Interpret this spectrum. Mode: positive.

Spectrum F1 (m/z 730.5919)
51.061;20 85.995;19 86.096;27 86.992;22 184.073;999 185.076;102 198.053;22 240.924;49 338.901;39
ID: [M+H]+ of SM 36:2;O2, C41H81N2O6P. The selected precursor is its M+1 isotope peak. Estimated probability 0.91.

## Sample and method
Species: Homo sapiens
Instrument: Thermo Q Exactive Orbitrap
Genotype: empty vector control
Strain: CWR22res
Material: prostate cancer cells
Extract: butanol-methanol 1:1
Sample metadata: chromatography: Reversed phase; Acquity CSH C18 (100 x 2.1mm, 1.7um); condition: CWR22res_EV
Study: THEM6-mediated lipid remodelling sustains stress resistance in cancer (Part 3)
